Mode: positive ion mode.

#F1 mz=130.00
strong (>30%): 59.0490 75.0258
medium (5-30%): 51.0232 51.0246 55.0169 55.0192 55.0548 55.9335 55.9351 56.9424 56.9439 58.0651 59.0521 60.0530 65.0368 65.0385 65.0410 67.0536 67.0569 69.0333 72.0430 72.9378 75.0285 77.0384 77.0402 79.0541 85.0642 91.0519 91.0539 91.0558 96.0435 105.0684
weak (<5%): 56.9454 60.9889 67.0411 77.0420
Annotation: Unassigned. Observed at 34 s.

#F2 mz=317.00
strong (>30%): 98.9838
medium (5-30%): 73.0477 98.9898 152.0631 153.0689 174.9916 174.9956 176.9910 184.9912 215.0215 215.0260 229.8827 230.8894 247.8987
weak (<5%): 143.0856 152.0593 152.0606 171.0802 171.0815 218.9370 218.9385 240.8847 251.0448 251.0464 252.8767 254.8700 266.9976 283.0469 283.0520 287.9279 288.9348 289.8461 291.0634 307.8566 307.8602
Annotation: Likely inorganic or metal-containing ion. This scan alone may not settle the call. Observed at 34 s.

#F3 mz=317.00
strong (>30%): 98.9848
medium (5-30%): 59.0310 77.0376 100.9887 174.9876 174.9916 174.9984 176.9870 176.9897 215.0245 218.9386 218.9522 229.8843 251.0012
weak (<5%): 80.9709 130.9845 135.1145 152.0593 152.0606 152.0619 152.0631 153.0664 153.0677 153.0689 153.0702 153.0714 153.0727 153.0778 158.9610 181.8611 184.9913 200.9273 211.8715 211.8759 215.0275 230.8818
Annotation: Likely inorganic or metal-containing ion. This scan alone may not settle the call. Observed at 34 s.

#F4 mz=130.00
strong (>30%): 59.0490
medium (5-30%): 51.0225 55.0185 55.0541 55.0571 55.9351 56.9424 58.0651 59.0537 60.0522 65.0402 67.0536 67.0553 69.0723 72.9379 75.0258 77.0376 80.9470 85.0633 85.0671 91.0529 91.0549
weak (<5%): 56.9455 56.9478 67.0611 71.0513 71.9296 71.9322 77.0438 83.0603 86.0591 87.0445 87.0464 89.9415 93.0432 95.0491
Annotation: Not annotated. Observed at 35 s.

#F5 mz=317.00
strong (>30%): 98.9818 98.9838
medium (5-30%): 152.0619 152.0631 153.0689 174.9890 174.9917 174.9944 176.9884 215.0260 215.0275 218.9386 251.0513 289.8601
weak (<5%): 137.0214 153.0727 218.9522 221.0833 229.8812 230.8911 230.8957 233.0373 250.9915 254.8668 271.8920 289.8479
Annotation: Likely inorganic or metal-containing ion. This scan alone may not settle the call. Observed at 35 s.

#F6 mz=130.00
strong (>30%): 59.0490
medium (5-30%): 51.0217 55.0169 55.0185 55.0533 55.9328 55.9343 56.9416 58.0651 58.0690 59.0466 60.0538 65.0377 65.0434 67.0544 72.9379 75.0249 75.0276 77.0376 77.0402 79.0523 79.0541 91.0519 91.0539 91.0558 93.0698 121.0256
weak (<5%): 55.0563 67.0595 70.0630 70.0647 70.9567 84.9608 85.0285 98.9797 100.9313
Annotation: No annotation. Observed at 35 s.

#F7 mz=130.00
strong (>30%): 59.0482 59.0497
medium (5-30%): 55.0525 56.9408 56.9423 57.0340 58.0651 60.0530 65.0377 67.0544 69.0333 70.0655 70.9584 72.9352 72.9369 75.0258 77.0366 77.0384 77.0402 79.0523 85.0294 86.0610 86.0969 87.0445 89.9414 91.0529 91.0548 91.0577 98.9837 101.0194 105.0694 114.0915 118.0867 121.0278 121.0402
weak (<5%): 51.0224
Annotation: Not annotated. Observed at 36 s.

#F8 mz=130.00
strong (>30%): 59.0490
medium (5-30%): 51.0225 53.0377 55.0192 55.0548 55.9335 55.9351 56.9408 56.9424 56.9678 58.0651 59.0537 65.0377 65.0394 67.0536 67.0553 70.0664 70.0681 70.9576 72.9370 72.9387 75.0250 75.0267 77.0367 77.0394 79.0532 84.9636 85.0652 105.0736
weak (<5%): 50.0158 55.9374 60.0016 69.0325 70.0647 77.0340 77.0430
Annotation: No annotation. Observed at 36 s.

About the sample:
Sample metadata: run type: blank; method: in-house method, reversed-phase LC-HRMS
